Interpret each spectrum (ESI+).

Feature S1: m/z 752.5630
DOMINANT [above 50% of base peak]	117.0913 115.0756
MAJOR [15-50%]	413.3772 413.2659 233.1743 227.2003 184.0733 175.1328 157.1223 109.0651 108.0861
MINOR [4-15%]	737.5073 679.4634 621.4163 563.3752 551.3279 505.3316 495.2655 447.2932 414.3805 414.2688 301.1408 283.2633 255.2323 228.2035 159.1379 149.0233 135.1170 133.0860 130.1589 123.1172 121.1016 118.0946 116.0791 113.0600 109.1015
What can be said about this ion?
By mass alone: 123.1172 C9H15+, 121.1016 C9H13+, 117.0913 C6H13O2+, 115.0756 C6H11O2+, 109.1015 C8H13+, 109.0651 C7H9O+. No formula scored well. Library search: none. RT = 3380 s

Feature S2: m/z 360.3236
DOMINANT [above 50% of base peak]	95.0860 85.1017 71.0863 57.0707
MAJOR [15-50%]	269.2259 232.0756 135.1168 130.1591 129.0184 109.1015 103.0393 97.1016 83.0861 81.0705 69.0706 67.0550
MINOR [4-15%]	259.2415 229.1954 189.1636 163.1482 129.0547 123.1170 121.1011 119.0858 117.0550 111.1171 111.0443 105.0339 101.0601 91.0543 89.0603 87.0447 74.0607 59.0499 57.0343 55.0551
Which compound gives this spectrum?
By mass alone: 135.1168 C10H15+, 130.1591 C8H20N+, 129.0547 C6H9O3+, 123.1170 C9H15+, 121.1011 C9H13+, 119.0858 C9H11+, 117.0550 C5H9O3+, 111.1171 C8H15+, 111.0443 C6H7O2+, 109.1015 C8H13+, 103.0393 C4H7O3+, 101.0601 C5H9O2+, 97.1016 C7H13+, 95.0860 C7H11+, 91.0543 C7H7+, 89.0603 C4H9O2+, 87.0447 C4H7O2+, 85.1017 C6H13+, 83.0861 C6H11+, 81.0705 C6H9+, 74.0607 C3H8NO+, 71.0863 C5H11+, 69.0706 C5H9+, 67.0550 C5H7+, 59.0499 C3H7O+, 57.0707 C4H9+, 57.0343 C3H5O+. No formula scored well. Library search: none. RT = 3380 s

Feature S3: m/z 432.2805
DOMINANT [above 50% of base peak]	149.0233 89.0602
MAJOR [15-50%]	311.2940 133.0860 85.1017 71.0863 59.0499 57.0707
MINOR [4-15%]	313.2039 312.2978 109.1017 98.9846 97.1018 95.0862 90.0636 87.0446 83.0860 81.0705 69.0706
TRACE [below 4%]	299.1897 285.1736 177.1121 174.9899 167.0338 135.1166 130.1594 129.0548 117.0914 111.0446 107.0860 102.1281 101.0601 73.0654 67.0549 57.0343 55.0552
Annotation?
By mass alone: 95.0862 C7H11+, 89.0602 C4H9O2+, 87.0446 C4H7O2+, 85.1017 C6H13+, 81.0705 C6H9+, 71.0863 C5H11+, 69.0706 C5H9+, 59.0499 C3H7O+, 57.0707 C4H9+. Often a marker: 89.0602 (polyethylene glycol unit); isomers are possible. No formula scored well. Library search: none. RT = 3380 s

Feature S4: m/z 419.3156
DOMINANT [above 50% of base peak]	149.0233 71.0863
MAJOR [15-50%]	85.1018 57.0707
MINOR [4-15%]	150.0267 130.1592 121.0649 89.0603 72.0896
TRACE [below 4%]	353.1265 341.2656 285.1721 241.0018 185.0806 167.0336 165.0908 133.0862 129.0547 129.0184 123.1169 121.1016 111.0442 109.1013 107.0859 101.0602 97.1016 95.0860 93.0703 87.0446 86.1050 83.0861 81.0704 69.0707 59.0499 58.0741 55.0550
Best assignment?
By mass alone: 130.1592 C8H20N+, 89.0603 C4H9O2+, 85.1018 C6H13+, 71.0863 C5H11+, 57.0707 C4H9+. No formula scored well. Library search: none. RT = 3381 s

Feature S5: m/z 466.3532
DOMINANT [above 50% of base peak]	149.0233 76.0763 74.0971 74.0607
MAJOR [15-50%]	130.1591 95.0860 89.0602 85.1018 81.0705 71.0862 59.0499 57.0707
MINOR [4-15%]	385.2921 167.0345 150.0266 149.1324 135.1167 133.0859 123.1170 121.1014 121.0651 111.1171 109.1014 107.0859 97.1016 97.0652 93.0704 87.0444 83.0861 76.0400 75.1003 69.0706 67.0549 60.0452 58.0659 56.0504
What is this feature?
By mass alone: 130.1591 C8H20N+, 121.1014 C9H13+, 111.1171 C8H15+, 109.1014 C8H13+, 107.0859 C8H11+, 97.1016 C7H13+, 95.0860 C7H11+, 89.0602 C4H9O2+, 87.0444 C4H7O2+, 85.1018 C6H13+, 83.0861 C6H11+, 81.0705 C6H9+, 76.0763 C3H10NO+, 76.0400 C2H6NO2+, 74.0971 C4H12N+, 74.0607 C3H8NO+, 71.0862 C5H11+, 69.0706 C5H9+, 67.0549 C5H7+, 59.0499 C3H7O+, 58.0659 C3H8N+, 57.0707 C4H9+. Often a marker: 89.0602 (polyethylene glycol unit); isomers are possible. No formula scored well. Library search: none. RT = 3381 s

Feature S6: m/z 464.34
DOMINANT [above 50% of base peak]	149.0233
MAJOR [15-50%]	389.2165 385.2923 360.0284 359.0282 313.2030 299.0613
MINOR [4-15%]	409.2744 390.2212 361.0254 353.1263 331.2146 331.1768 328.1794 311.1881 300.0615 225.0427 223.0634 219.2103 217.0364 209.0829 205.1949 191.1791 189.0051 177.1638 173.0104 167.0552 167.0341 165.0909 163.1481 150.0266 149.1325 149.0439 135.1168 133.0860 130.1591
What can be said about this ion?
By mass alone: 149.1325 C11H17+, 135.1168 C10H15+, 130.1591 C8H20N+. No formula scored well. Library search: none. RT = 3381 s

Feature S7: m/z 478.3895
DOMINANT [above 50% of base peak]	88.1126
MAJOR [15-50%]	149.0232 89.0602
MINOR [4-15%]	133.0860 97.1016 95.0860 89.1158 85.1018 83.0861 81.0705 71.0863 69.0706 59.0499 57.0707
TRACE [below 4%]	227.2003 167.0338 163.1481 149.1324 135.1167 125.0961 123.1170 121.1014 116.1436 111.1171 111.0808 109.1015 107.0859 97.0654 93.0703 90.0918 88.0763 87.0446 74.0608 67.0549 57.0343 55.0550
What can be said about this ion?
By mass alone: 95.0860 C7H11+, 89.0602 C4H9O2+, 88.1126 C5H14N+, 83.0861 C6H11+, 81.0705 C6H9+, 71.0863 C5H11+, 69.0706 C5H9+, 59.0499 C3H7O+, 57.0707 C4H9+. Often a marker: 89.0602 (polyethylene glycol unit); isomers are possible. No formula scored well. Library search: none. RT = 3381 s

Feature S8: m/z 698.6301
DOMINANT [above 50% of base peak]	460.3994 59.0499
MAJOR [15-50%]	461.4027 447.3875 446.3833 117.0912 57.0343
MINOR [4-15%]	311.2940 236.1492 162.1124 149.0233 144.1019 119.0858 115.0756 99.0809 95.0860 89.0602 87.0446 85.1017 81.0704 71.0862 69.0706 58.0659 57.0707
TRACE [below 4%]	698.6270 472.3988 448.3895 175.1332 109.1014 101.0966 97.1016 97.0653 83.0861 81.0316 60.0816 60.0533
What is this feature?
By mass alone: 119.0858 C9H11+, 117.0912 C6H13O2+, 115.0756 C6H11O2+, 99.0809 C6H11O+, 89.0602 C4H9O2+, 87.0446 C4H7O2+, 81.0704 C6H9+, 71.0862 C5H11+, 59.0499 C3H7O+, 58.0659 C3H8N+, 57.0707 C4H9+, 57.0343 C3H5O+. No formula scored well. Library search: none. RT = 3382 s

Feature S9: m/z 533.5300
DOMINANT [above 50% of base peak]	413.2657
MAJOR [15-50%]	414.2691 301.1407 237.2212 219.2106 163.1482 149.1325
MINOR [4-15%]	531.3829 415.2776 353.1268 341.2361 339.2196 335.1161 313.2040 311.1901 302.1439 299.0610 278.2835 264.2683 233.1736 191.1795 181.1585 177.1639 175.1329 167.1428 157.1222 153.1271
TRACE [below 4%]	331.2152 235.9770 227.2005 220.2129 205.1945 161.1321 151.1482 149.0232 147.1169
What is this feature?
By mass alone: 163.1482 C12H19+, 149.1325 C11H17+. No formula scored well. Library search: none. RT = 3385 s

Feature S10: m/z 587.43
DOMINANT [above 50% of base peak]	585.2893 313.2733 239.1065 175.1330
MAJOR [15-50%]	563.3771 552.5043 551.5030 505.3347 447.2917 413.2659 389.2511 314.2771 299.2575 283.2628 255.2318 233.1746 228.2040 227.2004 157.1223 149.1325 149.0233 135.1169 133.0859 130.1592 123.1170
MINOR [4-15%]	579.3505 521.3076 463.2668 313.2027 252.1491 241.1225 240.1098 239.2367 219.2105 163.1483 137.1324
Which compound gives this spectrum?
By mass alone: 163.1483 C12H19+, 149.1325 C11H17+, 137.1324 C10H17+, 135.1169 C10H15+, 130.1592 C8H20N+, 123.1170 C9H15+. No formula scored well. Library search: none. RT = 3386 s

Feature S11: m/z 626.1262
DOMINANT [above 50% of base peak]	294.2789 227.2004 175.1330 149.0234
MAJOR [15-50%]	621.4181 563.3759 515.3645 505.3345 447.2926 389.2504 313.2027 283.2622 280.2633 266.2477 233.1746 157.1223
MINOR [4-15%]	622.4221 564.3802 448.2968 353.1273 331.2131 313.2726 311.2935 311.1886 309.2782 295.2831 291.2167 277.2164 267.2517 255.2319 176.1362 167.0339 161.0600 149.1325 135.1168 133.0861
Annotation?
By mass alone: 149.1325 C11H17+, 135.1168 C10H15+. No formula scored well. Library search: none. RT = 3387 s

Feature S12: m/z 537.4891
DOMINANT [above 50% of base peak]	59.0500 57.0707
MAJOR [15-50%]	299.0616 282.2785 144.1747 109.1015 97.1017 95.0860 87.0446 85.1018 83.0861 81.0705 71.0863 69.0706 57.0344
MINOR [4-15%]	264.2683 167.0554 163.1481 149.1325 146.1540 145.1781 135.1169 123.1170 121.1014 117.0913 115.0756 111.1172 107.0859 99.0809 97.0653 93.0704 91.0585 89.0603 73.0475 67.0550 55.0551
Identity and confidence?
By mass alone: 149.1325 C11H17+, 146.1540 C8H20NO+, 144.1747 C9H22N+, 135.1169 C10H15+, 123.1170 C9H15+, 121.1014 C9H13+, 117.0913 C6H13O2+, 115.0756 C6H11O2+, 111.1172 C8H15+, 109.1015 C8H13+, 107.0859 C8H11+, 99.0809 C6H11O+, 97.1017 C7H13+, 97.0653 C6H9O+, 95.0860 C7H11+, 93.0704 C7H9+, 89.0603 C4H9O2+, 87.0446 C4H7O2+, 85.1018 C6H13+, 83.0861 C6H11+, 81.0705 C6H9+, 71.0863 C5H11+, 69.0706 C5H9+, 67.0550 C5H7+, 59.0500 C3H7O+, 57.0707 C4H9+. No formula scored well. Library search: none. RT = 3388 s

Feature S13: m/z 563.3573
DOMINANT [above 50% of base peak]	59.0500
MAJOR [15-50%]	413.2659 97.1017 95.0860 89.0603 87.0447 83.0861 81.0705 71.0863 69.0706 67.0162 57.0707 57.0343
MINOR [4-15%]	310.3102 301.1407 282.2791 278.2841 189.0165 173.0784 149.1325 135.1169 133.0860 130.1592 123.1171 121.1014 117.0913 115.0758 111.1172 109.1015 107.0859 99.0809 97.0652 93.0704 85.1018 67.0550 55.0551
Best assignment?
By mass alone: 149.1325 C11H17+, 135.1169 C10H15+, 130.1592 C8H20N+, 123.1171 C9H15+, 121.1014 C9H13+, 117.0913 C6H13O2+, 115.0758 C6H11O2+, 111.1172 C8H15+, 109.1015 C8H13+, 107.0859 C8H11+, 99.0809 C6H11O+, 97.1017 C7H13+, 97.0652 C6H9O+, 95.0860 C7H11+, 93.0704 C7H9+, 89.0603 C4H9O2+, 87.0447 C4H7O2+, 85.1018 C6H13+, 83.0861 C6H11+, 81.0705 C6H9+, 71.0863 C5H11+, 69.0706 C5H9+, 67.0550 C5H7+, 59.0500 C3H7O+, 57.0707 C4H9+, 57.0343 C3H5O+, 55.0551 C4H7+. Often a marker: 89.0603 (polyethylene glycol unit); isomers are possible. No formula scored well. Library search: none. RT = 3389 s

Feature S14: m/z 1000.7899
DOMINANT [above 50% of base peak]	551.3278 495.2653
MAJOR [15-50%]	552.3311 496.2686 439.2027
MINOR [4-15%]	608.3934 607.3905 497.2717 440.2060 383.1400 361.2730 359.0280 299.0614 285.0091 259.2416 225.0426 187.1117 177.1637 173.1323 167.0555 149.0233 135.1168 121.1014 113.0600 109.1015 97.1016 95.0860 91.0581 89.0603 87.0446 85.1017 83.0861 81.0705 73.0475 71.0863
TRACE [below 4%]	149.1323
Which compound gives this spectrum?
By mass alone: 135.1168 C10H15+, 121.1014 C9H13+, 109.1015 C8H13+, 97.1016 C7H13+, 95.0860 C7H11+, 89.0603 C4H9O2+, 87.0446 C4H7O2+, 85.1017 C6H13+, 83.0861 C6H11+, 81.0705 C6H9+, 71.0863 C5H11+. No formula scored well. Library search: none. RT = 3389 s

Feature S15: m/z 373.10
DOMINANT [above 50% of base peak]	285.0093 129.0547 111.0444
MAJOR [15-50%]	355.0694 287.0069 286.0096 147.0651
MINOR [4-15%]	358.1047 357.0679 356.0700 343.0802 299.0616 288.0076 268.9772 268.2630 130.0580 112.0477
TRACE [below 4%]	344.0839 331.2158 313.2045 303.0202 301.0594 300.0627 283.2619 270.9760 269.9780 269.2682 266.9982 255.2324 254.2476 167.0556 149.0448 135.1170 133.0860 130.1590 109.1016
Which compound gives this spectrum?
Reads as magnesium adduct ion (MgC18H18N2O4Na+). RT = 3389 s

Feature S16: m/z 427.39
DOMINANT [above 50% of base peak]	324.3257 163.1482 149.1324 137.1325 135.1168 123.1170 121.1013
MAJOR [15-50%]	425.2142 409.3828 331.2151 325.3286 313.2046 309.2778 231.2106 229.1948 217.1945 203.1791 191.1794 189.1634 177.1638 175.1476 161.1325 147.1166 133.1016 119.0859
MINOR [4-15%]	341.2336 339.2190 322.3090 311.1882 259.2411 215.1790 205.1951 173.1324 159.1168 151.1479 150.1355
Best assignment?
By mass alone: 163.1482 C12H19+, 137.1325 C10H17+, 135.1168 C10H15+, 133.1016 C10H13+, 123.1170 C9H15+, 121.1013 C9H13+, 119.0859 C9H11+. No formula scored well. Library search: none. RT = 3393 s

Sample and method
Source: Theonella swinhoei
MS platform: Q Exactive
Preparation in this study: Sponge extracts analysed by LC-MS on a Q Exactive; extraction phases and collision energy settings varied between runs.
Title: Theonella swinhoei (white chemotype)
Accession: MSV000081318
